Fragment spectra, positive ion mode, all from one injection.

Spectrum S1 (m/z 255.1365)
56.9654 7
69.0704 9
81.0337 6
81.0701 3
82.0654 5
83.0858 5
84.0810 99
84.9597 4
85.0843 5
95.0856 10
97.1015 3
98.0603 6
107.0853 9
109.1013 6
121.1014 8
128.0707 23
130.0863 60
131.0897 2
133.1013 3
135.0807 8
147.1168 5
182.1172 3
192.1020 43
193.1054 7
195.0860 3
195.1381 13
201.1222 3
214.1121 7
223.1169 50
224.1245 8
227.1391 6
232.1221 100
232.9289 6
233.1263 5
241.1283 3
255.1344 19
Small ions: 135.0807 C9H11O+, 121.1014 C9H13+, 109.1013 C8H13+, 107.0853 C8H11+, 95.0856 C7H11+, 84.0810 C5H10N+, 83.0858 C6H11+, 81.0337 C5H5O+, 69.0704 C5H9+. Possible markers: 84.0810 (lysine or pipecolate immonium). Elutes at 290 s.

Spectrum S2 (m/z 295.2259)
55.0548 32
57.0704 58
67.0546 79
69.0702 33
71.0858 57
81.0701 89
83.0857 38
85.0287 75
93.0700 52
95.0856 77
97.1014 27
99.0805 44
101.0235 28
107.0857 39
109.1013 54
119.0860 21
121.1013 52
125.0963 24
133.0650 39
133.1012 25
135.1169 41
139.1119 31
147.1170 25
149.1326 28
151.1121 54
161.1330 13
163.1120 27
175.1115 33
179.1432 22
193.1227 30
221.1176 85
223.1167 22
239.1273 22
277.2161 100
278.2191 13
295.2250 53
Neutral losses: H2O to 277.2161. Small ions: 163.1120 C11H15O+, 161.1330 C12H17+, 151.1121 C10H15O+, 149.1326 C11H17+, 147.1170 C11H15+, 139.1119 C9H15O+, 135.1169 C10H15+, 133.1012 C10H13+, 125.0963 C8H13O+, 121.1013 C9H13+, 119.0860 C9H11+, 109.1013 C8H13+, 107.0857 C8H11+, 101.0235 C4H5O3+, 99.0805 C6H11O+, 97.1014 C7H13+, 95.0856 C7H11+, 93.0700 C7H9+, 85.0287 C4H5O2+, 83.0857 C6H11+, 81.0701 C6H9+, 71.0858 C5H11+, 69.0702 C5H9+, 67.0546 C5H7+, 57.0704 C4H9+, 55.0548 C4H7+. Elutes at 289 s.

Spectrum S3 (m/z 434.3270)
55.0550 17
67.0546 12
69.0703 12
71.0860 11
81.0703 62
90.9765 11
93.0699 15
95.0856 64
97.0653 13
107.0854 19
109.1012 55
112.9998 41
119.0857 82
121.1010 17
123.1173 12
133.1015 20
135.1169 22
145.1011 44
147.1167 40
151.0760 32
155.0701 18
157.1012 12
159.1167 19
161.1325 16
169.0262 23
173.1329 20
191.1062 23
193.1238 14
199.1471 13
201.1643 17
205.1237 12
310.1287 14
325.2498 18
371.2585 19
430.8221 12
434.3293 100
Ion formula C26H44NO4+; adduct and structure open. A better scan would help confirm this. Elutes at 288 s.
Assigned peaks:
55.0550 C4H7+
67.0546 C5H7+
69.0703 C5H9+
71.0860 C5H11+
81.0703 C6H9+
93.0699 C7H9+
95.0856 C7H11+
97.0653 C6H9O+
107.0854 C8H11+
109.1012 C8H13+
119.0857 C9H11+
121.1010 C9H13+
123.1173 C9H15+
133.1015 C10H13+
135.1169 C10H15+
145.1011 C11H13+
147.1167 C11H15+
151.0760 C9H11O2+
155.0701 C8H11O3+
157.1012 C12H13+
159.1167 C12H15+
161.1325 C12H17+
173.1329 C13H17+
191.1062 C12H15O2+
201.1643 C15H21+
371.2585 C24H35O3+ (C2H9NO lost)
434.3293 precursor

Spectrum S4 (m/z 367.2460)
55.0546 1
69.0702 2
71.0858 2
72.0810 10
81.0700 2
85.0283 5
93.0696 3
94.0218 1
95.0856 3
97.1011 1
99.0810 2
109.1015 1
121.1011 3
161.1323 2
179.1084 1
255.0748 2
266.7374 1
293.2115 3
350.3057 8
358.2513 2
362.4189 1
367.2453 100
Tentative composition C19H36NaO5+. A better scan would help confirm this. Elutes at 287 s.
Assigned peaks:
55.0546 C4H7+
69.0702 C5H9+
71.0858 C5H11+
81.0700 C6H9+
85.0283 C4H5O2+
93.0696 C7H9+
95.0856 C7H11+
97.1011 C7H13+
99.0810 C6H11O+
109.1015 C8H13+
121.1011 C9H13+
161.1323 C12H17+
293.2115 C18H29O3+ (CH7NaO2 lost)
367.2453 precursor

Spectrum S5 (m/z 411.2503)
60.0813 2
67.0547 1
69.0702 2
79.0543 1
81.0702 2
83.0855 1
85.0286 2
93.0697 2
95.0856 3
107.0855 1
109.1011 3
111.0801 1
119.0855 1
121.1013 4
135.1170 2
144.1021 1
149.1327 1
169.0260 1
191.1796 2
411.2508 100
Tentative composition C24H36NaO4+. A better scan would help confirm this. Elutes at 289 s.
Assigned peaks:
67.0547 C5H7+
69.0702 C5H9+
79.0543 C6H7+
81.0702 C6H9+
83.0855 C6H11+
85.0286 C4H5O2+
93.0697 C7H9+
95.0856 C7H11+
107.0855 C8H11+
109.1011 C8H13+
111.0801 C7H11O+
119.0855 C9H11+
121.1013 C9H13+
135.1170 C10H15+
149.1327 C11H17+
169.0260 C9H6NaO2+
191.1796 C14H23+
411.2508 precursor

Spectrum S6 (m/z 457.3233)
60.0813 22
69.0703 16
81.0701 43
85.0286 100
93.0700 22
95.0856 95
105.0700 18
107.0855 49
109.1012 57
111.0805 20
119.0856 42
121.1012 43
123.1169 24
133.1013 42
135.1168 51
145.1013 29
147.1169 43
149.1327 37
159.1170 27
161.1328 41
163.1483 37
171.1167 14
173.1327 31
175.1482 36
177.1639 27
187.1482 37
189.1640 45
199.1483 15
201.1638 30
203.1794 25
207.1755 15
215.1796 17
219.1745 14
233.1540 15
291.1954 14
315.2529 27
Small ions: 173.1327 C13H17+, 171.1167 C13H15+, 163.1483 C12H19+, 161.1328 C12H17+, 159.1170 C12H15+, 149.1327 C11H17+, 147.1169 C11H15+, 145.1013 C11H13+, 135.1168 C10H15+, 133.1013 C10H13+, 123.1169 C9H15+, 121.1012 C9H13+, 119.0856 C9H11+, 111.0805 C7H11O+, 109.1012 C8H13+, 107.0855 C8H11+, 105.0700 C8H9+, 95.0856 C7H11+, 93.0700 C7H9+, 85.0286 C4H5O2+, 81.0701 C6H9+, 69.0703 C5H9+, 60.0813 C3H10N+. Possible markers: 85.0286 (the acylcarnitine marker). Elutes at 285 s.

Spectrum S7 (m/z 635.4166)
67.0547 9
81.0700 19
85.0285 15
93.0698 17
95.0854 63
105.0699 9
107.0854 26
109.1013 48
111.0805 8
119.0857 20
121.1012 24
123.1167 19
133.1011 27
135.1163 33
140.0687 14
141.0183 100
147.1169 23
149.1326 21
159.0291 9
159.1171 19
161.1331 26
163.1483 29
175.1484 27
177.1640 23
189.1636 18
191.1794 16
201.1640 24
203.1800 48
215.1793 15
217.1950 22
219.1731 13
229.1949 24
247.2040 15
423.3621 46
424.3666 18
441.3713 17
Likely formula C36H58O9 ([M+H]+, ion C36H59O9+). Elutes at 287 s.
Possible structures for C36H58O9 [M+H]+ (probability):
soyasapogenol B 3-O-beta-glucuronide, CC1(C)CC(O)C2(C)CCC3(C)C(=CCC4C5(C)CCC(OC6OC(C(=O)O)C(O)C(O)C6O)C(C)(CO)C5CCC43C)C2C1 (0.17)
not listed (0.83)
Assigned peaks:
67.0547 C5H7+
81.0700 C6H9+
85.0285 C4H5O2+
93.0698 C7H9+
95.0854 C7H11+
105.0699 C8H9+
107.0854 C8H11+
109.1013 C8H13+
111.0805 C7H11O+
119.0857 C9H11+
121.1012 C9H13+
123.1167 C9H15+
133.1011 C10H13+
135.1163 C10H15+
141.0183 C6H5O4+
147.1169 C11H15+
149.1326 C11H17+
159.0291 C6H7O5+
159.1171 C12H15+
161.1331 C12H17+
163.1483 C12H19+
175.1484 C13H19+
177.1640 C13H21+
189.1636 C14H21+
191.1794 C14H23+
201.1640 C15H21+
203.1800 C15H23+
215.1793 C16H23+
217.1950 C16H25+
229.1949 C17H25+
423.3621 C30H47O+
441.3713 C30H49O2+

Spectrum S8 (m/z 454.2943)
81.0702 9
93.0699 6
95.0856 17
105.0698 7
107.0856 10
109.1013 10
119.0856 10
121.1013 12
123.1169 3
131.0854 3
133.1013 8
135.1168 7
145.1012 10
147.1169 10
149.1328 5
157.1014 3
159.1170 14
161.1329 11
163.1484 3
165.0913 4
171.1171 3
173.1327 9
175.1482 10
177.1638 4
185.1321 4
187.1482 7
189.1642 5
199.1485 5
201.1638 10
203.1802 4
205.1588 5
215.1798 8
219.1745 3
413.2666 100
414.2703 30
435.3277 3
Tentative composition C26H41NNaO4+. This ion alone may not settle the call. Elutes at 286 s.
Assigned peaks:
81.0702 C6H9+
93.0699 C7H9+
95.0856 C7H11+
105.0698 C8H9+
107.0856 C8H11+
109.1013 C8H13+
119.0856 C9H11+
121.1013 C9H13+
133.1013 C10H13+
135.1168 C10H15+
145.1012 C11H13+
147.1169 C11H15+
149.1328 C11H17+
159.1170 C12H15+
161.1329 C12H17+
165.0913 C10H13O2+
173.1327 C13H17+
175.1482 C13H19+
177.1638 C13H21+
185.1321 C14H17+
187.1482 C14H19+
189.1642 C14H21+
199.1485 C15H19+
201.1638 C15H21+
205.1588 C14H21O+
215.1798 C16H23+
413.2666 C24H38NaO4+ (C2H3N lost)

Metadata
Species: Mus musculus
Instrument: Q Exactive
Preparation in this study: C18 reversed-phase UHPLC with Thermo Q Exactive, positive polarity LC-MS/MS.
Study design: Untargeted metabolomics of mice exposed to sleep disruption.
Treatment: sleep disruption (group not specified)
Strain: C57BL/6N
Method: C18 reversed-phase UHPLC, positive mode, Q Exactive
Data set: ONR MouseStudy
Repository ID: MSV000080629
